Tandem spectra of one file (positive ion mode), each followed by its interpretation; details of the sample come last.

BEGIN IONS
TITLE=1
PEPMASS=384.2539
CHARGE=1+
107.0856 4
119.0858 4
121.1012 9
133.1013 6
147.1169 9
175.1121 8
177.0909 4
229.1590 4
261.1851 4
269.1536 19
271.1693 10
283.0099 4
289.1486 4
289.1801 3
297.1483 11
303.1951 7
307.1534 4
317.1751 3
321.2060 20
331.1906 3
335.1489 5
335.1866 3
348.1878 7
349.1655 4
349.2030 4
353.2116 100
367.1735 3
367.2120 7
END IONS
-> Tentative composition C24H34NO3+. Confidence 0.57. RT = 8.4 min.
Peaks: 119.0858: C9H11+; 121.1012: C9H13+; 133.1013: C10H13+; 147.1169: C11H15+; 175.1121: C12H15O+; 269.1536: C18H21O2+ (loss of C6H13NO); 271.1693: C18H23O2+ (loss of C6H11NO); 297.1483: C19H21O3+ (loss of C5H13N); 303.1951: C19H27O3+ (loss of C5H7N); 353.2116: C23H29O3+ (loss of CH5N)

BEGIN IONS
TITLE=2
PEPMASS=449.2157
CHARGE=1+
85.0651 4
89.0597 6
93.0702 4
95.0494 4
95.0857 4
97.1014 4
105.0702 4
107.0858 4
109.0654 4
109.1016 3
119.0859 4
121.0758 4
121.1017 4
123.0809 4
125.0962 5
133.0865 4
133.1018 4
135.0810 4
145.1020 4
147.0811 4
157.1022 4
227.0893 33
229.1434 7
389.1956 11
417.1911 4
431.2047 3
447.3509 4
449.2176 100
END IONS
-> Precursor loses H2O to 431.2047, C2H4O2 to 389.1956. By mass alone: 135.0810 C9H11O+, 133.0865 C6H13O3+, 125.0962 C8H13O+, 123.0809 C8H11O+, 121.1017 C9H13+, 121.0758 C7H9N2+, 119.0859 C9H11+, 109.1016 C8H13+, 109.0654 C7H9O+, 107.0858 C8H11+, 105.0702 C8H9+, 97.1014 C7H13+, 95.0857 C7H11+, 95.0494 C6H7O+, 93.0702 C7H9+, 89.0597 C4H9O2+, 85.0651 C5H9O+. No confident formula. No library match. RT = 8.3 min

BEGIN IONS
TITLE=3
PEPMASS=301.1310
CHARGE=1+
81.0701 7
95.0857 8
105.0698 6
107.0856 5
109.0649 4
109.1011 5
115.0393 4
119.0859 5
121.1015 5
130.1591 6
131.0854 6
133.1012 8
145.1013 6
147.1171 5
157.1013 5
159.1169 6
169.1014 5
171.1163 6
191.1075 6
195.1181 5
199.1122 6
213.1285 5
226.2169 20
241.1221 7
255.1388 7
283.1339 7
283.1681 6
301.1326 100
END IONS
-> The ion is C18H18N2NaO+. Another ion of the same compound would help confirm this. Confidence 0.97. RT = 8.4 min.
Peaks: 81.0701: C6H9+; 95.0857: C7H11+; 105.0698: C8H9+ (loss of C10H9N2NaO); 107.0856: C8H11+ (loss of C10H7N2NaO); 109.0649: C7H9O+ (loss of C11H9N2Na); 109.1011: C8H13+ (loss of C10H5N2NaO); 115.0393: C6H6NNa+•; 119.0859: C9H11+ (loss of C9H7N2NaO); 121.1015: C9H13+ (loss of C9H5N2NaO); 131.0854: C10H11+ (loss of C8H7N2NaO); 133.1012: C10H13+ (loss of C8H5N2NaO); 145.1013: C11H13+ (loss of C7H5N2NaO); 147.1171: C11H15+ (loss of C7H3N2NaO); 157.1013: C12H13+ (loss of C6H5N2NaO); 159.1169: C12H15+ (loss of C6H3N2NaO); 169.1014: C13H13+ (loss of C5H5N2NaO); 171.1163: C13H15+ (loss of C5H3N2NaO); 199.1122: C14H15O+ (loss of C4H3N2Na); 301.1326: C18H18N2NaO+ precursor

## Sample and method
Source given for the study: environmental samples
Instrument: Q Exactive
This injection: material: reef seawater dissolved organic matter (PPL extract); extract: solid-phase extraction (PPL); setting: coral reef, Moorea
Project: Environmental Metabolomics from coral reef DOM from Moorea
